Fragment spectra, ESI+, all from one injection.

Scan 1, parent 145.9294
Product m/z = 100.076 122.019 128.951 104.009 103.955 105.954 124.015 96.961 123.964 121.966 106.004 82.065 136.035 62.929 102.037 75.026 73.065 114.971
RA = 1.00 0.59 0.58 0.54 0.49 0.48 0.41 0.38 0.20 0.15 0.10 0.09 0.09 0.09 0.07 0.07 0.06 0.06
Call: Probably not a sample metabolite as such: iron adduct ion, FeC2H2O4+. tR 8.5 min.

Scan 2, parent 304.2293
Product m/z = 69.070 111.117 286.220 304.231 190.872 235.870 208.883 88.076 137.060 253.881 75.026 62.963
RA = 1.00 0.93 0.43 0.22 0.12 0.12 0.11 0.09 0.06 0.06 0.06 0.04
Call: Losses from the precursor: H2O to 286.220. Low-mass fragments fit 111.117 C8H15+, 88.076 C4H10NO+, 69.070 C5H9+. Formula candidates: C16H34NO2S+ (score 0.24, explains 70%). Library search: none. tR 8.7 min.

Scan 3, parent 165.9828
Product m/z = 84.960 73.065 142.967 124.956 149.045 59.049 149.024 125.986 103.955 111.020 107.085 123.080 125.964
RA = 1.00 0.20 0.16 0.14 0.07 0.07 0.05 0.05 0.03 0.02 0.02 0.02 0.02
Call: Likely inorganic or metal-containing ion. tR 8.5 min.

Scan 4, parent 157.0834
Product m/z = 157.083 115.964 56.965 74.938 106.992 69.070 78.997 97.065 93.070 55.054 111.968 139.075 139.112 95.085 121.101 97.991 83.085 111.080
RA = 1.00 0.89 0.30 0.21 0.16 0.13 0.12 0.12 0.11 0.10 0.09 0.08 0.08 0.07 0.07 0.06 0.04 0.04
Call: Composition C6H14NaO3+; not identified further. This ion alone may not settle the call. Much of the strong signal is not assigned to this ion. tR 8.7 min.

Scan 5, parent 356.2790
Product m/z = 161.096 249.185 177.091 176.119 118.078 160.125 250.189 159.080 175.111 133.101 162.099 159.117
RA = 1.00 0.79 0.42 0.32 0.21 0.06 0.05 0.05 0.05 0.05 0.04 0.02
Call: [M+NH4]+ of C20H34O4; best candidate, uncertain: 1,4-bis(2-tert-butylperoxypropan-2-yl)benzene, CC(C)(C)OOC(C)(C)c1ccc(C(C)(C)OOC(C)(C)C)cc1. tR 8.7 min.
Peak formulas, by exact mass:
177.091 C11H13O2+ (C9H25NO2 lost)
176.119 C12H16O+•
175.111 C12H15O+ (C8H23NO3 lost)
161.096 C11H13O+ (C9H25NO3 lost)
159.080 C11H11O+ (C9H27NO3 lost)
133.101 C10H13+
118.078 C9H10+•
Structure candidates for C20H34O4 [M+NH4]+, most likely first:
1,4-bis(2-tert-butylperoxypropan-2-yl)benzene, CC(C)(C)OOC(C)(C)c1ccc(C(C)(C)OOC(C)(C)C)cc1 0.57
other 0.43

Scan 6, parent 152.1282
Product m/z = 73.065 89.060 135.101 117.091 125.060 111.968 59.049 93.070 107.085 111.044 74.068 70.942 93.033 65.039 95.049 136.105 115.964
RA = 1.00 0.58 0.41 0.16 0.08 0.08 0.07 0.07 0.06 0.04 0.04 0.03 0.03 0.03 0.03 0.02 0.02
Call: [M+NH4]+ of C6H14O3; best candidate, uncertain: 2-(2-Ethoxyethoxy)ethanol, CCOCCOCCO. Likely class: Organooxygen compounds. tR 8.7 min.
Peak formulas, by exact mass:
135.101 C6H15O3+ (NH3 lost)
117.091 C6H13O2+ (H2O + NH3 lost)
89.060 C4H9O2+ (C2H9NO lost)
73.065 C4H9O+ (C2H9NO2 lost)
59.049 C3H7O+ (C3H11NO2 lost)
Structure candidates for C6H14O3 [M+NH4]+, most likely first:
2-(2-Ethoxyethoxy)ethanol, CCOCCOCCO 0.54
other 0.46

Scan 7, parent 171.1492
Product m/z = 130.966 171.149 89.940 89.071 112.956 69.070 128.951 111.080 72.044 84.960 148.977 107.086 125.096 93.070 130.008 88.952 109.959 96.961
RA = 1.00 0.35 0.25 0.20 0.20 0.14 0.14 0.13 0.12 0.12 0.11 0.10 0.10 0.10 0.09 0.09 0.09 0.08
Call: Composition C9H19N2O+; not identified further. Much of the strong signal is not assigned to this ion. tR 8.6 min.

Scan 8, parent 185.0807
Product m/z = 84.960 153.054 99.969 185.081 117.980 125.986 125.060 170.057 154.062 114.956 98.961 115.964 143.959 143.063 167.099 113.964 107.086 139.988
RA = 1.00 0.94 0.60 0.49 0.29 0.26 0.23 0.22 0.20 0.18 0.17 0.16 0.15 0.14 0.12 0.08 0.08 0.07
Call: Likely formula C9H12O4 ([M+H]+, ion C9H13O4+). Much of the strong signal is not assigned to this ion. tR 8.5 min.

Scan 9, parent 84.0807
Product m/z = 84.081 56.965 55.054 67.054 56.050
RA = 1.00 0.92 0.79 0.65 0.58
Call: Composition C5H10N+; not identified further. tR 8.6 min.
Peak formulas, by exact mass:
84.081 C5H10N+ precursor
67.054 C5H7+ (NH3 lost)
56.050 C3H6N+ (C2H4 lost)
55.054 C4H7+ (CH3N lost)

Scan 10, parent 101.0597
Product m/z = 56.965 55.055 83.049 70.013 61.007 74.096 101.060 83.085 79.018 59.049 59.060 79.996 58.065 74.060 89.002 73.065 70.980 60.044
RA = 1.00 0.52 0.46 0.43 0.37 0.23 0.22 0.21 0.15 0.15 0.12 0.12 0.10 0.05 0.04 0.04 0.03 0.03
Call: Composition C5H9O2+; not identified further. Possibly formed in the source. Much of the strong signal is not assigned to this ion. tR 8.5 min.

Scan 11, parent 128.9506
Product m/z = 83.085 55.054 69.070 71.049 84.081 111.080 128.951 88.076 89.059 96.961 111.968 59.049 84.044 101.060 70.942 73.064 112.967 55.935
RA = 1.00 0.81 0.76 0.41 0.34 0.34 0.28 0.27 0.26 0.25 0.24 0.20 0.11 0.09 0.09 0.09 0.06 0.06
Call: No formula scored well. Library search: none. tR 8.6 min.

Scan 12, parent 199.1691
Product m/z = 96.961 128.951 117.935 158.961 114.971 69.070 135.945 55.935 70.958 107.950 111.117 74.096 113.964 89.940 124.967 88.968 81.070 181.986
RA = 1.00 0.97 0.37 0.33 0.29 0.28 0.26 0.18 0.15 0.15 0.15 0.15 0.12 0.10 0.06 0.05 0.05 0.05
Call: Best ion formula, uncertain: C12H23O2+. Much of the strong signal is not assigned to this ion. tR 8.5 min.

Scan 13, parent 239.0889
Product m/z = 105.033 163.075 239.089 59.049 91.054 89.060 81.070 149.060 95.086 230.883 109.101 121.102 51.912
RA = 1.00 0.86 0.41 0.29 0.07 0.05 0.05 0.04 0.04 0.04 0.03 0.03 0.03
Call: [M+Na]+ of C10H16O5; best candidate, uncertain: Lactone G (AA-DEG), O=C1CCCCC(=O)OCCOCCO1. This ion alone may not settle the call. tR 8.7 min.
Peak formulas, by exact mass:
239.089 C10H16NaO5+ precursor
163.075 C10H11O2+ (H5NaO3 lost)
105.033 C7H5O+ (C3H11NaO4 lost)
91.054 C7H7+ (C3H9NaO5 lost)
89.060 C4H9O2+ (C6H7NaO3 lost)
81.070 C6H9+ (C4H7NaO5 lost)
59.049 C3H7O+ (C7H9NaO4 lost)

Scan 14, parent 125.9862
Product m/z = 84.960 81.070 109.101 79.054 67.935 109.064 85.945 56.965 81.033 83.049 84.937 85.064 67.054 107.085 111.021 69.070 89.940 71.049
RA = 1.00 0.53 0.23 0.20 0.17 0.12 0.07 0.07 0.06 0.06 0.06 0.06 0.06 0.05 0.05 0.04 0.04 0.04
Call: No formula scored well. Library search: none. tR 8.6 min.

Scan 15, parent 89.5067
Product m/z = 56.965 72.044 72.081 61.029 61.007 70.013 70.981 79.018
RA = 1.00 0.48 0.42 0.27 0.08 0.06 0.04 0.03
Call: No formula scored well. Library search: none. tR 8.7 min.

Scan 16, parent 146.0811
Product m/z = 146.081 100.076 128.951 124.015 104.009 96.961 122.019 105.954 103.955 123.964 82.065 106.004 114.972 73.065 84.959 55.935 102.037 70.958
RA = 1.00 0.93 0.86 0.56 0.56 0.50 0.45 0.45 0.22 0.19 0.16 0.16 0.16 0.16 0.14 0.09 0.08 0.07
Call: Likely formula C6H11NO3 ([M+H]+, ion C6H12NO3+). Much of the strong signal is not assigned to this ion. tR 8.5 min.

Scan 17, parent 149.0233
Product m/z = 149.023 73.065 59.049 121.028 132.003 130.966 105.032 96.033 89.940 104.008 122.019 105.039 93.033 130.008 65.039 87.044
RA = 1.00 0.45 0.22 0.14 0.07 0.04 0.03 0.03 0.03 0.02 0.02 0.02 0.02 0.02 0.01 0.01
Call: Best ion formula, uncertain: C8H5O3+. Possibly formed in the source. tR 8.6 min.

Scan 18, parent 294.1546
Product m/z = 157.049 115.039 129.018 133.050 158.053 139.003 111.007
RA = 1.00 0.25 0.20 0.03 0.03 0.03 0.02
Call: Likely Triethyl citrate, CCOC(=O)CC(O)(CC(=O)OCC)C(=O)OCC (C12H20O7, [M+NH4]+). Likely class: Carboxylic acids and derivatives. tR 8.6 min.
Peak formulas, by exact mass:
157.049 C7H9O4+ (C5H15NO3 lost)
129.018 C5H5O4+ (C7H19NO3 lost)
115.039 C5H7O3+ (C7H17NO4 lost)
Structure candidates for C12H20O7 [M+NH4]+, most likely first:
Triethyl citrate, CCOC(=O)CC(O)(CC(=O)OCC)C(=O)OCC 0.88
other 0.12

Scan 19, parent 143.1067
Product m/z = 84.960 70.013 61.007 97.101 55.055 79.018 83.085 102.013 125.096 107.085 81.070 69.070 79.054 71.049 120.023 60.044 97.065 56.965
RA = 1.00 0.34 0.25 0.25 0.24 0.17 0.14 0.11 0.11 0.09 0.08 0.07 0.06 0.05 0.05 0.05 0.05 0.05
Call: Likely formula C8H14O2 ([M+H]+, ion C8H15O2+). Much of the strong signal is not assigned to this ion. tR 8.5 min.

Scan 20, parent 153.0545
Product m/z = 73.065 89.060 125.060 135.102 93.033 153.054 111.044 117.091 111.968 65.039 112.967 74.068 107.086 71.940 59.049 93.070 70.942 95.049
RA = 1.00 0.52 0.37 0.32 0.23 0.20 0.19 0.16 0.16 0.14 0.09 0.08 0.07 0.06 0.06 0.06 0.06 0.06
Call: Composition C8H9O3+; not identified further. tR 8.5 min.

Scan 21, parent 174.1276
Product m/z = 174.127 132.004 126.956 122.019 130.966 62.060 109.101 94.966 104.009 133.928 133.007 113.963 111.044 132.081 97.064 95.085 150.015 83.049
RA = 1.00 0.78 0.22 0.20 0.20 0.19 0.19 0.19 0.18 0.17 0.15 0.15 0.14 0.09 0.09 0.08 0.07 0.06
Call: Composition C12H16N+; not identified further. This scan alone may not settle the call. Much of the strong signal is not assigned to this ion. tR 8.5 min.

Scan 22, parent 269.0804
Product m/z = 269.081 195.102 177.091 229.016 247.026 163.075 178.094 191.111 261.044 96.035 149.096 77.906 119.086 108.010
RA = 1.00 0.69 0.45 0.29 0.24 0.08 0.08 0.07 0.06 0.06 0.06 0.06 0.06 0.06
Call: Best ion formula, uncertain: C16H13O4+. Possibly formed in the source. tR 8.6 min.

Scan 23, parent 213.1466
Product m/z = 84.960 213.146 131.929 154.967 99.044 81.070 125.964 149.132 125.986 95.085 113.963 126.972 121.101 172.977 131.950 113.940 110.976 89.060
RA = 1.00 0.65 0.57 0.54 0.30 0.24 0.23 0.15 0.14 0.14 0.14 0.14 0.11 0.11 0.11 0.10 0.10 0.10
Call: Best ion formula, uncertain: C10H22NaO3+. This ion alone may not settle the call. Much of the strong signal is not assigned to this ion. tR 8.7 min.

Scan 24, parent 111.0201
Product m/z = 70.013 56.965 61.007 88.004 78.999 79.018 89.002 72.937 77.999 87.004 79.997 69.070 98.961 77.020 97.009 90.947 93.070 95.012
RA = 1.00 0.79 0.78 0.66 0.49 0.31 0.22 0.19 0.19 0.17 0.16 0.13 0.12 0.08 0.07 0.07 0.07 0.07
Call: No formula scored well. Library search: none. tR 8.6 min.

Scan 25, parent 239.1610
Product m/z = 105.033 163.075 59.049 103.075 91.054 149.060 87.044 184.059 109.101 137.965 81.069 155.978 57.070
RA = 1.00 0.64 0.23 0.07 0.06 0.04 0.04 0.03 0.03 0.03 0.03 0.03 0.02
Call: Best ion formula, uncertain: C12H24NaO3+. The call may need more than this one scan. tR 8.5 min.

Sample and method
The study covers: Aspergillaceae sp., Meruliaceae sp.
Acquired on: Q Exactive Plus
Extract: ethanol swab extract
Material: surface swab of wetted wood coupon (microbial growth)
Method: reverse phase LC-MS/MS, Q Exactive Plus
Dataset: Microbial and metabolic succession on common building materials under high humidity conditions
